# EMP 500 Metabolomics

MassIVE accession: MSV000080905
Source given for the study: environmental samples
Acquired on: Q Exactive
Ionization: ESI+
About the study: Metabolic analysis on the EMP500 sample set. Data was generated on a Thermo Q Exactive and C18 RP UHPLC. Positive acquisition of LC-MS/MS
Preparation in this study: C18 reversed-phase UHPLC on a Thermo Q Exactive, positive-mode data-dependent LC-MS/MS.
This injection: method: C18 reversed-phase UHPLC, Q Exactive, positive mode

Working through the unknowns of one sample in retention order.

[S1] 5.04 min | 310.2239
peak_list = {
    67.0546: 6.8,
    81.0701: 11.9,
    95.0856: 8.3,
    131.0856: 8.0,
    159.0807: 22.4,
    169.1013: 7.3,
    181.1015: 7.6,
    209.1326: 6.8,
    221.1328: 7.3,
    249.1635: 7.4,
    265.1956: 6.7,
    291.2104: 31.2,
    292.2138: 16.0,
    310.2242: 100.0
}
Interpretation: Neutral losses: H2O to 292.2138. Fragments with one fitting formula: 95.0856 C7H11+, 81.0701 C6H9+, 67.0546 C5H7+.

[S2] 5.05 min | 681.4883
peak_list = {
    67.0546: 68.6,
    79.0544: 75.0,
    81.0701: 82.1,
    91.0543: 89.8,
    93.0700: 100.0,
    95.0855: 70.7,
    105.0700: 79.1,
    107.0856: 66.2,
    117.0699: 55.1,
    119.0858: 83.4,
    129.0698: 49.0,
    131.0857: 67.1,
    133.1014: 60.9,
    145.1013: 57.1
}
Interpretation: Fragments with one fitting formula: 119.0858 C9H11+, 105.0700 C8H9+, 95.0855 C7H11+, 93.0700 C7H9+, 91.0543 C7H7+, 81.0701 C6H9+, 79.0544 C6H7+, 67.0546 C5H7+. Ranked ion formulas (unconfirmed): C46H65O4+ (score 0.41, explains 100%).

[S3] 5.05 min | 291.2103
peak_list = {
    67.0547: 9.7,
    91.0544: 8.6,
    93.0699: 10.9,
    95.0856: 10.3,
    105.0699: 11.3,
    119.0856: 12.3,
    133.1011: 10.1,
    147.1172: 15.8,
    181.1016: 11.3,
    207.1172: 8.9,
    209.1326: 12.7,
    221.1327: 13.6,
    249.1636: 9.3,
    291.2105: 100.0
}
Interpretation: Neutral losses: C3H6 to 249.1636. Best ion formula, uncertain: C22H27+.

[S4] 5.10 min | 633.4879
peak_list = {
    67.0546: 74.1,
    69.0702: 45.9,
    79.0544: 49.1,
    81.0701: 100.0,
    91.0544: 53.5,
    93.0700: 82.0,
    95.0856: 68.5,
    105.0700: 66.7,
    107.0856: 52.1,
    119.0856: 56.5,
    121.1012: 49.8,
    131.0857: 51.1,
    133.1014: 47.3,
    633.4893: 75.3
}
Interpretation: Best ion formula, uncertain: C42H65O4+.

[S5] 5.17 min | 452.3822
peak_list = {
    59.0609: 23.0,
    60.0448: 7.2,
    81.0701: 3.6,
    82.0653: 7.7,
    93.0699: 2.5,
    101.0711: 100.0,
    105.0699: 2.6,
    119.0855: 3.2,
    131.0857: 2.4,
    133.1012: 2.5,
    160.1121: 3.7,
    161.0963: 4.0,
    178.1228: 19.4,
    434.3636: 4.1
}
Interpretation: Fragments with one fitting formula: 101.0711 C4H9N2O+, 82.0653 C5H8N+, 60.0448 C2H6NO+, 59.0609 C2H7N2+.

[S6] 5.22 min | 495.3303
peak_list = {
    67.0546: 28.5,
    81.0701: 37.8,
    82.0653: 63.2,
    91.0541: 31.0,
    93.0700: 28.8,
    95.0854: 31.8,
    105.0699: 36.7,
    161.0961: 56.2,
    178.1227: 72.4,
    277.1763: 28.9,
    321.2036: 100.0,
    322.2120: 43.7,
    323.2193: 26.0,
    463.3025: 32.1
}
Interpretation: Fragments with one fitting formula: 105.0699 C8H9+, 95.0854 C7H11+, 93.0700 C7H9+, 91.0541 C7H7+, 82.0653 C5H8N+, 81.0701 C6H9+, 67.0546 C5H7+.

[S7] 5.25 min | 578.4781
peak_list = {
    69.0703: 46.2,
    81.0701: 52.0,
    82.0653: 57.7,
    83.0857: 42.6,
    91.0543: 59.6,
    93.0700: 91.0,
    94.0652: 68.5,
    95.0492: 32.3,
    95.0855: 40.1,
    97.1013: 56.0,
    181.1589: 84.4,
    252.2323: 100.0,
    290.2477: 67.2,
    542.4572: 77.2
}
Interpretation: Neutral losses: 2 H2O to 542.4572. Best ion formula, uncertain: C35H64NO5+.

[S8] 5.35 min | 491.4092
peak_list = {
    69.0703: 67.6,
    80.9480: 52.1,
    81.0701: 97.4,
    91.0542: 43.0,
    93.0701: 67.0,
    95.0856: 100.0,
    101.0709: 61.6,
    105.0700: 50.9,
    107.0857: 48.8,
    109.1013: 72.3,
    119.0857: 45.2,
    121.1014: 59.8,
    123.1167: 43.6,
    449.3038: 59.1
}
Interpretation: Best ion formula, uncertain: C31H55O4+.

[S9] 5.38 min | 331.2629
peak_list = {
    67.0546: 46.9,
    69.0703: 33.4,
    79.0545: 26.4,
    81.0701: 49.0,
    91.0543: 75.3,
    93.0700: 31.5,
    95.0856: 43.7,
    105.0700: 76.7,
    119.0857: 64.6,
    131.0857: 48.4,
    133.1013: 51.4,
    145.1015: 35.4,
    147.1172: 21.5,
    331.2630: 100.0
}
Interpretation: Ion C22H35O2+, likely [M+H]+ of C22H34O2; structure open. Class: Fatty Acyls.

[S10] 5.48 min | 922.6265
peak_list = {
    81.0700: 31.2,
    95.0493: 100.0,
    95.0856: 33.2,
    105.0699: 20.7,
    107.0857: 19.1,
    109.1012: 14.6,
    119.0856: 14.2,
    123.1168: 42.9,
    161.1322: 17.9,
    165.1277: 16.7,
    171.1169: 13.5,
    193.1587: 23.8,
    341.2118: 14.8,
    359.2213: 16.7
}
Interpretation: Fragments with one fitting formula: 161.1322 C12H17+, 123.1168 C9H15+, 119.0856 C9H11+, 109.1012 C8H13+, 107.0857 C8H11+, 105.0699 C8H9+, 95.0856 C7H11+, 81.0700 C6H9+.

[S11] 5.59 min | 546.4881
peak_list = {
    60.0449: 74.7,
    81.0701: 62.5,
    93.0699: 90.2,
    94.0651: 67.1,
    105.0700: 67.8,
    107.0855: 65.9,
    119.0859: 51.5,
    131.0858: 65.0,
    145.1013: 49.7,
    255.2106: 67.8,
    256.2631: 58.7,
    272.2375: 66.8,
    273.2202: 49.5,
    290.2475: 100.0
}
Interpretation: Ion C35H64NO3+, likely [M+H]+ of C35H63NO3; structure open.
Structure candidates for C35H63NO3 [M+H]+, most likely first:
  CCCCCCCCCCCCCCCC(=O)NC(CO)(CO)CCc1ccc(CCCCCCCC)cc1 (0.49)
  none of these (0.51)

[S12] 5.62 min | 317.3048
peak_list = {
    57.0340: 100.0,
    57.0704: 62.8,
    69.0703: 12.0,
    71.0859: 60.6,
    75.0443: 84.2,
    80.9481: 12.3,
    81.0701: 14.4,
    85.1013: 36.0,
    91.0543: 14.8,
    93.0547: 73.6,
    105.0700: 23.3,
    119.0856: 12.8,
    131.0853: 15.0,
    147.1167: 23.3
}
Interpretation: Likely the lipid MG O-16:0 (C19H40O3, [M+H]+).

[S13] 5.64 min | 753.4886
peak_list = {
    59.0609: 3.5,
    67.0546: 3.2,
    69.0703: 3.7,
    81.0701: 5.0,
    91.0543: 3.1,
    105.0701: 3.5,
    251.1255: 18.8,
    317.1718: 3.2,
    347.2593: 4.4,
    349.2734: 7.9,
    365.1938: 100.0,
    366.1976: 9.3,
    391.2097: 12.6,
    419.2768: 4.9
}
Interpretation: Ranked ion formulas (unconfirmed): C40H69N2O11+ (score 0.08, explains 97%).

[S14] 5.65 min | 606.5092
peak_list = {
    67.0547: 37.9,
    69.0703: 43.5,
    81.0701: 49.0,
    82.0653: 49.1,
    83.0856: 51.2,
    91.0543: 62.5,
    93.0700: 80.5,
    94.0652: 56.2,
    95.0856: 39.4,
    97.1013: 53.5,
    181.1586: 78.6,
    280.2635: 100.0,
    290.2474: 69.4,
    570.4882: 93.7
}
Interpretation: Neutral losses: 2 H2O to 570.4882. Best ion formula, uncertain: C37H68NO5+.

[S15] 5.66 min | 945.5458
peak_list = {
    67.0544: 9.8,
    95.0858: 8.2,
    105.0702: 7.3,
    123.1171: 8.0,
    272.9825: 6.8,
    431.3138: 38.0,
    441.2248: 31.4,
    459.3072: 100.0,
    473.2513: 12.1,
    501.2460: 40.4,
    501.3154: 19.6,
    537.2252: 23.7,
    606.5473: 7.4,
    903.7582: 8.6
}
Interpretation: Fragments with one fitting formula: 123.1171 C9H15+, 105.0702 C8H9+, 95.0858 C7H11+, 67.0544 C5H7+.

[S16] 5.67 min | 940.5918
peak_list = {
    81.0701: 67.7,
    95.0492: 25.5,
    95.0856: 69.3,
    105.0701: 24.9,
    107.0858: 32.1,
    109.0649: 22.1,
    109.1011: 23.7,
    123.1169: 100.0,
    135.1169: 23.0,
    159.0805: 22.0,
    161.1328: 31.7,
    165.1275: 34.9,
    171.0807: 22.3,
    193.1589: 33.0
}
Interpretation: Fragments with one fitting formula: 161.1328 C12H17+, 135.1169 C10H15+, 123.1169 C9H15+, 109.1011 C8H13+, 107.0858 C8H11+, 105.0701 C8H9+, 95.0856 C7H11+, 81.0701 C6H9+.

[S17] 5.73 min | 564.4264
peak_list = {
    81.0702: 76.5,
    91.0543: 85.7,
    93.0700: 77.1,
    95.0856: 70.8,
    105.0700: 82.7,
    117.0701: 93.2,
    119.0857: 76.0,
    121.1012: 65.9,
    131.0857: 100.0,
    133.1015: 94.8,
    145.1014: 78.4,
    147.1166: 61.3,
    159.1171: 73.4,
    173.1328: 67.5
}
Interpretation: Ion C33H58NO6+, likely [M+NH4]+ of C33H54O6; structure open.

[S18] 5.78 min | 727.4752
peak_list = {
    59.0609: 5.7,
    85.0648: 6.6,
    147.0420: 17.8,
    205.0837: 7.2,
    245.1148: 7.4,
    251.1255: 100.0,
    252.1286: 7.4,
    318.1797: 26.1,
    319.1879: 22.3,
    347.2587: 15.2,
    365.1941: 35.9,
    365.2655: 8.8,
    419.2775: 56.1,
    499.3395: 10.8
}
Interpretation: Fragments with one fitting formula: 59.0609 C2H7N2+.

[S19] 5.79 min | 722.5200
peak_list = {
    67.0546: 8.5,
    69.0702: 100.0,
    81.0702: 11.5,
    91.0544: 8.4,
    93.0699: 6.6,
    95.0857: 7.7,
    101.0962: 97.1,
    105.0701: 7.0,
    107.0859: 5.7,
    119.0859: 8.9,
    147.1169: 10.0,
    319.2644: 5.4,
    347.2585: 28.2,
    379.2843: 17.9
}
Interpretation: Best ion formula, uncertain: C41H72NO9+.

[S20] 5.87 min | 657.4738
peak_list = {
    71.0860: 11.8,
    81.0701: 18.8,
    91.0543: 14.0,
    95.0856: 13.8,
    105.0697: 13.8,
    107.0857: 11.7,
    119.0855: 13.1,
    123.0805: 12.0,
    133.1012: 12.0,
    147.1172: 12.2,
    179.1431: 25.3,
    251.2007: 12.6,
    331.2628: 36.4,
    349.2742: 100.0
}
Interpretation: Fragments with one fitting formula: 147.1172 C11H15+, 119.0855 C9H11+, 107.0857 C8H11+, 105.0697 C8H9+, 95.0856 C7H11+, 91.0543 C7H7+, 81.0701 C6H9+, 71.0860 C5H11+. Ranked ion formulas (unconfirmed): C40H65O7+ (score 0.59, explains 100%). Top candidate: [M+H]+ of C40H64O7.

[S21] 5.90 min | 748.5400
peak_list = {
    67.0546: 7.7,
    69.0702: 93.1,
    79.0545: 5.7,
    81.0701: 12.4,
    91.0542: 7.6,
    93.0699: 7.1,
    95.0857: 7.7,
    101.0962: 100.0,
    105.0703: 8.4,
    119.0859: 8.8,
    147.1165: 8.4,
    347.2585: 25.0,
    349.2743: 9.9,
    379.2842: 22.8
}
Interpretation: Fragments with one fitting formula: 147.1165 C11H15+, 119.0859 C9H11+, 105.0703 C8H9+, 95.0857 C7H11+, 91.0542 C7H7+, 81.0701 C6H9+, 69.0702 C5H9+, 67.0546 C5H7+.

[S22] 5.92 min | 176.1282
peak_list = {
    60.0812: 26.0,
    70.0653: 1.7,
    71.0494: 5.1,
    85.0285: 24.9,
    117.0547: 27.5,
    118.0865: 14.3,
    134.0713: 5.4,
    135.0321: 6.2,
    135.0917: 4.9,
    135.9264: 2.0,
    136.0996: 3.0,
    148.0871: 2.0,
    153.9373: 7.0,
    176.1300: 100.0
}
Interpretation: Neutral losses: C3H9N to 117.0547. Fragments with one fitting formula: 118.0865 C5H12NO2+, 117.0547 C5H9O3+, 71.0494 C4H7O+, 70.0653 C4H8N+, 60.0812 C3H10N+. Ranked ion formulas (unconfirmed): C8H18NO3+ (score 0.57, explains 58%).

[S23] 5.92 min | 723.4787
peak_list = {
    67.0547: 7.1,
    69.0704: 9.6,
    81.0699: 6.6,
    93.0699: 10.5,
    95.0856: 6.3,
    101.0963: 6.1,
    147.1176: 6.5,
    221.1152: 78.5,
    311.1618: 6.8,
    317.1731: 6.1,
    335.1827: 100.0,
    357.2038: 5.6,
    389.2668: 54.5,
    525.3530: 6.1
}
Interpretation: Fragments with one fitting formula: 147.1176 C11H15+, 95.0856 C7H11+, 93.0699 C7H9+, 81.0699 C6H9+, 69.0704 C5H9+, 67.0547 C5H7+. Ranked ion formulas (unconfirmed): C42H68NaO8+ (score 0.08, explains 97%).

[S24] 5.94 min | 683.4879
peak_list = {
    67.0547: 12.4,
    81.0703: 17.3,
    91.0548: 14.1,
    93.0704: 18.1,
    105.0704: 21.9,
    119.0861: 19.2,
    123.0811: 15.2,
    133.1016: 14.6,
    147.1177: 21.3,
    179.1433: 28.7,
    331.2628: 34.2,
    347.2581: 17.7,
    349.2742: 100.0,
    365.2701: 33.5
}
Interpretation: Fragments with one fitting formula: 147.1177 C11H15+, 123.0811 C8H11O+, 119.0861 C9H11+, 105.0704 C8H9+, 93.0704 C7H9+, 91.0548 C7H7+, 81.0703 C6H9+, 67.0547 C5H7+. Ranked ion formulas (unconfirmed): C42H67O7+ (score 0.62, explains 100%). Top candidate: [M+H]+ of C42H66O7.

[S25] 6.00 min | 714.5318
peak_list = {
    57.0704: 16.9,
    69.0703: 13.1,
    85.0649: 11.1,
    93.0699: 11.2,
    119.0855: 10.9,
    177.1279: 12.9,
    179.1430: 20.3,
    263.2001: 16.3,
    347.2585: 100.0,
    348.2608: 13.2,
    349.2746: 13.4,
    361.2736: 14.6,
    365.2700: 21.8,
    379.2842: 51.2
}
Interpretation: Fragments with one fitting formula: 119.0855 C9H11+, 93.0699 C7H9+, 69.0703 C5H9+, 57.0704 C4H9+. Ranked ion formulas (unconfirmed): C43H72NO7+ (score 0.65, explains 96%). Top candidate: [M+H]+ of C43H71NO7.

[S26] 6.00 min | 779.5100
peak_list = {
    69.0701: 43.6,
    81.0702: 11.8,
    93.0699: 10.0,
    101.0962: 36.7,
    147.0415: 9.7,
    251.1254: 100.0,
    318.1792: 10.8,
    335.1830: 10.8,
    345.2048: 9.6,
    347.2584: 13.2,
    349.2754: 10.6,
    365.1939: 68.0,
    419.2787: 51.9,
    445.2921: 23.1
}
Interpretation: Fragments with one fitting formula: 93.0699 C7H9+, 81.0702 C6H9+, 69.0701 C5H9+.

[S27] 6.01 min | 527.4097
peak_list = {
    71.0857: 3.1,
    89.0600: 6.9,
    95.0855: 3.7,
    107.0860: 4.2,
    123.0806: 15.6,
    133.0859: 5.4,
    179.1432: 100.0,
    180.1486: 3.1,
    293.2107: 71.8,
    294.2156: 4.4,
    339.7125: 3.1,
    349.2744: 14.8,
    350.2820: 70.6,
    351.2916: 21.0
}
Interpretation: Best ion formula, uncertain: C34H55O4+.

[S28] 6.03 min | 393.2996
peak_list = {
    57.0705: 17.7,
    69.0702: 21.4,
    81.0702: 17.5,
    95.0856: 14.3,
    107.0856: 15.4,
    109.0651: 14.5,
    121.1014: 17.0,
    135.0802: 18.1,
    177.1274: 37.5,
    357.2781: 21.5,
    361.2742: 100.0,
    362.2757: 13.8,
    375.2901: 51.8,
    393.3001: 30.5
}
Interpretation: Neutral losses: H2O to 375.2901, CH4O to 361.2742, 2 H2O to 357.2781. Composition C24H41O4+; not identified further. A better scan would help confirm this.

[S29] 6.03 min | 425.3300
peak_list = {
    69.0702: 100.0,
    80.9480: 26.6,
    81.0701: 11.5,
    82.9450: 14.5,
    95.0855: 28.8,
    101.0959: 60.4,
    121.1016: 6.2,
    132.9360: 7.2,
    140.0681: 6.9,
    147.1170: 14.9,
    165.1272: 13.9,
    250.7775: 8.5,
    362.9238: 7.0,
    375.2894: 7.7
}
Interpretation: Fragments with one fitting formula: 147.1170 C11H15+, 95.0855 C7H11+, 81.0701 C6H9+, 69.0702 C5H9+. Ranked ion formulas (unconfirmed): C25H46ClN2O+ (score 0.10, explains 60%).
